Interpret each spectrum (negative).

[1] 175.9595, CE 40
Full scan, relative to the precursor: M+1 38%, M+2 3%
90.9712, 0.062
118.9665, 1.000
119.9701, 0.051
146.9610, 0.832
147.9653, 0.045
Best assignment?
Reads as inorganic or metal-containing ion. Estimated probability 0.80. Elutes at 11.6 min.

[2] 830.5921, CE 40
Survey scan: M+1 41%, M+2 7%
92.0840, 0.260
276.5056, 0.224
279.2326, 1.000 [C18H31O2-]
349.7444, 0.191
What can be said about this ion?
Likely the lipid PC 36:2 (C44H84NO8P, [M+HCOO]-). Estimated probability 0.82. Elutes at 11.7 min.

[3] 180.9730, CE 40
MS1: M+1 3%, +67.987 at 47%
57.0715, 0.051
59.0130, 0.059
59.9745, 0.048
68.9952, 0.688 [CF3- (C2HNaO4 lost)]
83.0247, 0.267
86.9861, 0.278 [CHFNaO2- (C2F2O2 lost)]
92.9197, 0.989
92.9935, 0.082
112.9856, 1.000 [C2F3O2- (CHNaO2 lost)]
136.9096, 0.225
172.8765, 0.059
Best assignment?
[M-H+HCOONa]- of C2HF3O2, probably Trifluoroacetic acid, O=C(O)C(F)(F)F. Class: Carboxylic acids and derivatives. This ion alone may not settle the call. Estimated probability 0.75. Elutes at 11.7 min.

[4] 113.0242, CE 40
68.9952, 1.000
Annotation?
Likely formula C5H6O3 ([M-H]-, ion C5H5O3-). Some main peaks are unassigned, so the spectrum may be mixed. The spectrum may be mixed. Elutes at 11.7 min.

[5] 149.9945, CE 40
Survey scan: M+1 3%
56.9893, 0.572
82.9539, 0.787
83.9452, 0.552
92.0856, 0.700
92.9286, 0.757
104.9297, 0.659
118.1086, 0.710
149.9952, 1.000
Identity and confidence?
Reads as inorganic or metal-containing ion. A better scan would help confirm this. Estimated probability 0.78. Elutes at 11.8 min.

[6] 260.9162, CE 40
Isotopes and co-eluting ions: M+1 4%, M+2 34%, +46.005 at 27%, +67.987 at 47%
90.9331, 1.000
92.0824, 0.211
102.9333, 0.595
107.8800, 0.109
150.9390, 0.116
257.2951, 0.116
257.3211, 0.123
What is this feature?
Reads as inorganic or metal-containing ion. Estimated probability 0.80. Elutes at 11.8 min.

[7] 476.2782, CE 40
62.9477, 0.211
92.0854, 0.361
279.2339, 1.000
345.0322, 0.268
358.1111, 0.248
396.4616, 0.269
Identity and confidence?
Likely the lipid LPE 18:2 (C23H44NO7P, [M-H]-). Some main peaks are unassigned, so the spectrum may be mixed. Elutes at 11.8 min.

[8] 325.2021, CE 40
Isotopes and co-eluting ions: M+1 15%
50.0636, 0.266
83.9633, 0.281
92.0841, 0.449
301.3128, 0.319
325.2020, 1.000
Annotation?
Ion formula probably C18H29O5-. Some main peaks are unassigned, so the spectrum may be mixed. Elutes at 11.8 min.

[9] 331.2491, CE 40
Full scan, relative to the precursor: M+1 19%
62.0406, 0.057
92.0845, 0.076
106.9519, 0.069
157.0872, 0.296 [C8H13O3- (C10H22O2 lost)]
168.8758, 0.067
187.0977, 0.137 [C9H15O4- (C9H20O lost)]
313.2364, 0.079
331.2493, 1.000 [C18H35O5- (precursor)]
Best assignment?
Ion formula probably C18H35O5-. A better scan would help confirm this. Estimated probability 0.86. Elutes at 11.9 min.
Chance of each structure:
- 16-hydroxypalmitic acid, O=C(O)CCCCCCCCCCCCCCCO as [M+CH3COO]-: 0.14
- Isophloionolic acid, O=C(O)CCCCCCCC(O)C(O)CCCCCCCCO as [M-H]-: 0.03
- other: 0.83

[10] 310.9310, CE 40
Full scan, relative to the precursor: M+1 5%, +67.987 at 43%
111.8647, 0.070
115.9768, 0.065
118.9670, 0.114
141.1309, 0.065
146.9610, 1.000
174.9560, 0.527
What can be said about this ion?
Reads as inorganic or metal-containing ion. A better scan would help confirm this. Estimated probability 0.78. Elutes at 11.9 min.

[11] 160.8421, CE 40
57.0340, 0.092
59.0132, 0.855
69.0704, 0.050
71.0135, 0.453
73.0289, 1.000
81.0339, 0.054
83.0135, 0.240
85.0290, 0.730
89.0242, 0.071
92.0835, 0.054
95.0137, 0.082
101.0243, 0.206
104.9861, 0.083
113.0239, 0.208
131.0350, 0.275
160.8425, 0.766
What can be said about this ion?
No formula scored well. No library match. The spectrum may be mixed. Elutes at 12.0 min.

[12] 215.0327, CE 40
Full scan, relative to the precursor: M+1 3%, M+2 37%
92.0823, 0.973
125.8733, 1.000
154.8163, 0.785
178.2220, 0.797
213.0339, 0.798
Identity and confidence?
Ion formula probably C5H12O7P-. Some main peaks are unassigned, so the spectrum may be mixed. Elutes at 12.0 min.

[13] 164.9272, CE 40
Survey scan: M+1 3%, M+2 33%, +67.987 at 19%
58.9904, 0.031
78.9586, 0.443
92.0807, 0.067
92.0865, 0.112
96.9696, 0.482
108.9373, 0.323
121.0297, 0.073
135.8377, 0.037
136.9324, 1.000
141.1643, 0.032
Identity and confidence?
Reads as inorganic or metal-containing ion. Estimated probability 0.80. Elutes at 12.0 min.

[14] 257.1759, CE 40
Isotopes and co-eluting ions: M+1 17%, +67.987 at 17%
79.9646, 0.079
88.9190, 0.085
92.0809, 0.119
92.0857, 0.319
101.9519, 0.185
135.9144, 0.092
195.1759, 0.643 [C13H23O- (CH2O3 lost)]
239.1651, 0.710 [C14H23O3- (H2O lost)]
257.1758, 1.000 [C14H25O4- (precursor)]
Best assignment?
Likely formula C14H26O4 ([M-H]-, ion C14H25O4-). Class: Fatty Acyls. Estimated probability 0.98. Elutes at 12.0 min.
Chance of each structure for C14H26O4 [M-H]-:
- Tetradecanedioic acid, O=C(O)CCCCCCCCCCCCC(=O)O: 0.30
- 3,7-dimethyldodecanedioic acid, CC(CCCCC(=O)O)CCCC(C)CC(=O)O: 0.05
- other: 0.65

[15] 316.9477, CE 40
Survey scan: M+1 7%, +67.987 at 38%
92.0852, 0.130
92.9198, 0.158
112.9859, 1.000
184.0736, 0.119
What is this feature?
Reads as inorganic or metal-containing ion. Estimated probability 0.65. Elutes at 12.0 min.

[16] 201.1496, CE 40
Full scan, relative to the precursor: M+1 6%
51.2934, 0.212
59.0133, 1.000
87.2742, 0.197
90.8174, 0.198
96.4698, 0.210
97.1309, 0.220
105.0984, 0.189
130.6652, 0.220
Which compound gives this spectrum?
Likely formula C11H22O3 ([M-H]-, ion C11H21O3-). Some main peaks are unassigned, so the spectrum may be mixed. Elutes at 12.0 min.

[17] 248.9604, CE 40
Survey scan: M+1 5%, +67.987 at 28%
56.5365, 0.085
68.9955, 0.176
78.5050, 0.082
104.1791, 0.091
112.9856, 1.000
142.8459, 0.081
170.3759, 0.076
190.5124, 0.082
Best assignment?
Reads as inorganic or metal-containing ion. A better scan would help confirm this. Estimated probability 0.78. Elutes at 12.0 min.

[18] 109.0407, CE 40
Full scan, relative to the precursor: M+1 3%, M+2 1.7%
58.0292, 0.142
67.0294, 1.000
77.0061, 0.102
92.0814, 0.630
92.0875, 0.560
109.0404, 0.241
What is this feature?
Likely formula C5H6N2O ([M-H]-, ion C5H5N2O-). Elutes at 12.0 min.

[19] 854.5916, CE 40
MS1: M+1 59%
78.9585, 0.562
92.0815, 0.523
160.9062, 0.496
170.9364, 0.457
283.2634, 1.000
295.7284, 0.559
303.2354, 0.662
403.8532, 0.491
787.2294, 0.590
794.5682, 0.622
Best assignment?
Likely the lipid PC 38:4 (C46H84NO8P, [M+HCOO]-). Some main peaks are unassigned, so the spectrum may be mixed. Elutes at 12.0 min.

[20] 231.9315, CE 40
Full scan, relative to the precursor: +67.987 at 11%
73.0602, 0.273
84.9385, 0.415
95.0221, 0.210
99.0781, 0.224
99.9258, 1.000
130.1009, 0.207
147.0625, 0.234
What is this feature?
Reads as inorganic or metal-containing ion. A better scan would help confirm this. Estimated probability 0.78. Elutes at 12.0 min.

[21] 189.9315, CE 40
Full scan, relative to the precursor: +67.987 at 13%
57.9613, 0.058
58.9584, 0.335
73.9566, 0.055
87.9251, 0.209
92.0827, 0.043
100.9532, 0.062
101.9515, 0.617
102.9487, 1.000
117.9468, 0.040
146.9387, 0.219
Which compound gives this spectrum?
Reads as inorganic or metal-containing ion. Estimated probability 0.80. Elutes at 12.1 min.

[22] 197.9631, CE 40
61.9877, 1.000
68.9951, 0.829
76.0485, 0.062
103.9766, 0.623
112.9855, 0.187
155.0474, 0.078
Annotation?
Reads as salt cluster ion (C2NO5F3Na-). Estimated probability 0.97. Elutes at 12.1 min.

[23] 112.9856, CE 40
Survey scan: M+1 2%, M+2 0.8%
68.9952, 1.000 [CF3- (CO2 lost)]
112.9859, 0.039 [C2F3O2- (precursor)]
Identity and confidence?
[M-H]- of C2HF3O2, probably Trifluoroacetic acid, O=C(O)C(F)(F)F. Class: Carboxylic acids and derivatives. Estimated probability 0.81. Elutes at 12.1 min.
Chance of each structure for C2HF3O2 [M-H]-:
- Trifluoroacetic acid, O=C(O)C(F)(F)F: 0.81
- other: 0.19

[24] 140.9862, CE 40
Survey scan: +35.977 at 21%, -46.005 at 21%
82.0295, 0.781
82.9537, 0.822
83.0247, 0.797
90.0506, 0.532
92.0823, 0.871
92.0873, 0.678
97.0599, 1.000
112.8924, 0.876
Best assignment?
Reads as inorganic or metal-containing ion. A better scan would help confirm this. Estimated probability 0.78. Elutes at 12.1 min.

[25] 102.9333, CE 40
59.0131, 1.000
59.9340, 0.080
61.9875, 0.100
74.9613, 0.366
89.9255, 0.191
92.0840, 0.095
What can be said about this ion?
Reads as inorganic or metal-containing ion. Estimated probability 0.80. The spectrum may be mixed. Elutes at 12.1 min.

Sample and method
Species: Canis lupus familiaris
Acquired on: Thermo Q Exactive Orbitrap
Study design: Serum metabolomes of diabetic dogs were compared with breed-matched healthy control dogs to test whether they resemble human type 1 diabetes. Untargeted LC-MS was run in positive and negative ion modes.
Preparation in this study: Serum (100 µL) precipitated with 8:1:1 acetonitrile:methanol:acetone, dried, reconstituted in 0.1% formic acid; reversed-phase C18-PFP UHPLC, Q Exactive Orbitrap, positive and negative ESI separate injections.
Material: serum
This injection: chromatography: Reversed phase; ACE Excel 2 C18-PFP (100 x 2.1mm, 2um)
Project: Canine Diabetes - Preliminary Evaluation of Testing Methods
